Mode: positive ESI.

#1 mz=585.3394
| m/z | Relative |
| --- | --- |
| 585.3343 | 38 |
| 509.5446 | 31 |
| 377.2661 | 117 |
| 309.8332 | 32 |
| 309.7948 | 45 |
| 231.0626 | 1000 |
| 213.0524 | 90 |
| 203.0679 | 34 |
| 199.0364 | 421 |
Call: Ion formula probably C32H50NaO8+. tR 413 s.
Peak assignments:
m/z 585.3343 C32H50NaO8+ precursor
m/z 377.2661 C21H38NaO4+
m/z 231.0626 C11H12NaO4+
m/z 213.0524 C11H10NaO3+
m/z 199.0364 C10H8NaO3+

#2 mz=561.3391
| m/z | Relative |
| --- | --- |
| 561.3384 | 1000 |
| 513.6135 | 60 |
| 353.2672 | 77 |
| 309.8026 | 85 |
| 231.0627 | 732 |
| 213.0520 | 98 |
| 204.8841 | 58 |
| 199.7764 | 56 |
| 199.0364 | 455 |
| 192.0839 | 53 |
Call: Ion formula probably C30H50NaO8+. tR 490 s.
Peak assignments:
m/z 561.3384 C30H50NaO8+ precursor
m/z 353.2672 C19H38NaO4+
m/z 231.0627 C11H12NaO4+
m/z 213.0520 C11H10NaO3+
m/z 199.0364 C10H8NaO3+

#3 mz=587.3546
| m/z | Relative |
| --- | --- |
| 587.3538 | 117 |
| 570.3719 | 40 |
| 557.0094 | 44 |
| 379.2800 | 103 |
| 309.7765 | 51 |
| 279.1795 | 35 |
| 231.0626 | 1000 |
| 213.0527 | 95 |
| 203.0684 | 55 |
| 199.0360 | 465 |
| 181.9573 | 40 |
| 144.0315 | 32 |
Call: Ion C32H52NaO8+, likely [M+Na]+ of C32H52O8; structure open. tR 537 s.
Peak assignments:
m/z 587.3538 C32H52NaO8+ precursor
m/z 231.0626 C11H12NaO4+
m/z 213.0527 C11H10NaO3+
m/z 203.0684 C10H12NaO3+
m/z 199.0360 C10H8NaO3+

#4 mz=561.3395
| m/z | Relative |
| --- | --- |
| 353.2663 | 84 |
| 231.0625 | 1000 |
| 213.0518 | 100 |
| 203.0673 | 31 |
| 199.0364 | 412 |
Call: Ion formula probably C30H50NaO8+. tR 558 s.
Peak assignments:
m/z 353.2663 C19H38NaO4+
m/z 231.0625 C11H12NaO4+
m/z 213.0518 C11H10NaO3+
m/z 199.0364 C10H8NaO3+

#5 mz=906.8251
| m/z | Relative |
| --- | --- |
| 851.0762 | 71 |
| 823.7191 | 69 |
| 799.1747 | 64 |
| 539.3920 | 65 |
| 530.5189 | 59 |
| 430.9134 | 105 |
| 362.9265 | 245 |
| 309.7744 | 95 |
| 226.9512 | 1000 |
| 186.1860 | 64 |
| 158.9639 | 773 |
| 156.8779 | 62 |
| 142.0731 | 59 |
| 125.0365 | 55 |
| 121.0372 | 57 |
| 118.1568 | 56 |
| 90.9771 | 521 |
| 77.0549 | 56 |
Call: Likely salt cluster ion: C13H13O26Na14+. This scan alone may not settle the call. tR 582 s.

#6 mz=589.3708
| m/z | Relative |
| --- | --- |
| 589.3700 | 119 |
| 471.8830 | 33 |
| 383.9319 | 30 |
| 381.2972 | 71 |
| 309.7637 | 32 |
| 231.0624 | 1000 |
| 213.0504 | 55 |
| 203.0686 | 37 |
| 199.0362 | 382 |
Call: Ion formula probably C32H54NaO8+. tR 613 s.
Peak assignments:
m/z 589.3700 C32H54NaO8+ precursor
m/z 381.2972 C21H42NaO4+
m/z 231.0624 C11H12NaO4+
m/z 199.0362 C10H8NaO3+

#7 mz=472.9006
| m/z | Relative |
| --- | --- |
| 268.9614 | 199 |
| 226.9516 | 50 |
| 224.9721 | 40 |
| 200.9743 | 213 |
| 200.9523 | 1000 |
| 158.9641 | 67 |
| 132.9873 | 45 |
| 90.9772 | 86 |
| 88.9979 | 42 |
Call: Likely inorganic or metal-containing ion. tR 614 s.

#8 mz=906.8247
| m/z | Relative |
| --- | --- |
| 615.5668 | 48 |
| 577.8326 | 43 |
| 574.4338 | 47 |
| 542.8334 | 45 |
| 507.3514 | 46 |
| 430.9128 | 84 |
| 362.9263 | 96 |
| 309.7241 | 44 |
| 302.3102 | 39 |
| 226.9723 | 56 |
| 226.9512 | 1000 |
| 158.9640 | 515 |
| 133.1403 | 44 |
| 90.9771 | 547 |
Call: Likely salt cluster ion: C13H13O26Na14+. This scan alone may not settle the call. tR 726 s.

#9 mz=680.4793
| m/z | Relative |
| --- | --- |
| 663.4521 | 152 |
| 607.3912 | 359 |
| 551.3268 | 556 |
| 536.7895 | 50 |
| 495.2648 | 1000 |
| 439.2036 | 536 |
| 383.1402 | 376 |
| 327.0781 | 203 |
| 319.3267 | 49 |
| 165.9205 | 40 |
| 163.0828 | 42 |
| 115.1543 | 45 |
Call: Composition C42H67NO4P+; not identified further. tR 738 s.

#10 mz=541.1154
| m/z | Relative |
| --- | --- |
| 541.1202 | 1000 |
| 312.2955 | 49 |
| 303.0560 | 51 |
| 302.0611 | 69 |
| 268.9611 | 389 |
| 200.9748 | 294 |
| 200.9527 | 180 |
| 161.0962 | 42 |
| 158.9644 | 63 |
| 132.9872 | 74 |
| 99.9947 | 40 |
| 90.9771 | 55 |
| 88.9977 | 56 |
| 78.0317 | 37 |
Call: Likely inorganic or metal-containing ion. tR 760 s.

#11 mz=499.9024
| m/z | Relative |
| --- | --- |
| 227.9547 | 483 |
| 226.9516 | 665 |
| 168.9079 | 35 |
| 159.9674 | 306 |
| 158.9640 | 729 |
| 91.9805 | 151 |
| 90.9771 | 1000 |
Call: Likely inorganic or metal-containing ion. tR 786 s.

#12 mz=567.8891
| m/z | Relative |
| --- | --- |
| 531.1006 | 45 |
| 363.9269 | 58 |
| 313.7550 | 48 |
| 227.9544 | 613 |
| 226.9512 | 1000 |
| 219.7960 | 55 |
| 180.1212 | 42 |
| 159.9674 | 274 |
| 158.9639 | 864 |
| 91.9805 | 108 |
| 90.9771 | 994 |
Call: Likely inorganic or metal-containing ion. tR 792 s.

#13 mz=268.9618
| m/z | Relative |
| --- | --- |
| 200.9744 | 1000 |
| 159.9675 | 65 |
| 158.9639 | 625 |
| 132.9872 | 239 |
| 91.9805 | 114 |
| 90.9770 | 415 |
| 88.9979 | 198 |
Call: Likely inorganic or metal-containing ion. tR 814 s.

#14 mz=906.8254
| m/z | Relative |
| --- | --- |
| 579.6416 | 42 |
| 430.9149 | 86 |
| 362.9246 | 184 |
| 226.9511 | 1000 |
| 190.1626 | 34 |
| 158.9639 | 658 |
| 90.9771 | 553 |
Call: Likely salt cluster ion: C13H13O26Na14+. This scan alone may not settle the call. tR 839 s.

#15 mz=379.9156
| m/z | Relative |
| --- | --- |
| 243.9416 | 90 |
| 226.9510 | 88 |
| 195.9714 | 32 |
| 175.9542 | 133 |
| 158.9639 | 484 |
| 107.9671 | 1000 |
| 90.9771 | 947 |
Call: Likely inorganic or metal-containing ion. tR 842 s.

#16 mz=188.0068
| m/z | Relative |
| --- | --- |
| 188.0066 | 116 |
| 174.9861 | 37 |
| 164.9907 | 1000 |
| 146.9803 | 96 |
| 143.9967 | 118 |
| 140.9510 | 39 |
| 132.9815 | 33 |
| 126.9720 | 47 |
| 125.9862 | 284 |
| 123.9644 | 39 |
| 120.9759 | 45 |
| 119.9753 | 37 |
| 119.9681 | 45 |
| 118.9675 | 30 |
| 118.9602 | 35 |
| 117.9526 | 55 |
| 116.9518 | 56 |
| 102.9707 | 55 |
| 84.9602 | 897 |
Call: Likely inorganic or metal-containing ion. tR 845 s.

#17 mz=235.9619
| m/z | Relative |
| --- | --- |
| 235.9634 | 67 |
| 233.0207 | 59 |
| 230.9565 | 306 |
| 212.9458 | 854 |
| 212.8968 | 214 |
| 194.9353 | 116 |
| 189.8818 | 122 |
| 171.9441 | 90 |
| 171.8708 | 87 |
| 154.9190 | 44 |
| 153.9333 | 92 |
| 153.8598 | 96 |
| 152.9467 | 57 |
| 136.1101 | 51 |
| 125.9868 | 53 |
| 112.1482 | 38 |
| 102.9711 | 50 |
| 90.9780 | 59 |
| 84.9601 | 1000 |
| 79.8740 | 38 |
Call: Likely inorganic or metal-containing ion. tR 848 s.

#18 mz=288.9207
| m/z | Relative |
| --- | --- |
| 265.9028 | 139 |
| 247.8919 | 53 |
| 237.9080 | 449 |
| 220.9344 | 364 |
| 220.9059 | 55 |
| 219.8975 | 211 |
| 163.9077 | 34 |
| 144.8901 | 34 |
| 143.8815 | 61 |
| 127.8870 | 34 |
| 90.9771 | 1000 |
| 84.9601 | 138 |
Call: Likely inorganic or metal-containing ion. tR 893 s.

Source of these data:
Organism or sample type: Stachytarpheta cayennensis
Acquired on: Q Exactive
Preparation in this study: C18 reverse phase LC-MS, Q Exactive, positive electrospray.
Latitude and longitude as deposited: 21.59 N, 157.96 W
Method: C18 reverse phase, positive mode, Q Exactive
Extract: methanol-water (4:1)
Material: plant
Project: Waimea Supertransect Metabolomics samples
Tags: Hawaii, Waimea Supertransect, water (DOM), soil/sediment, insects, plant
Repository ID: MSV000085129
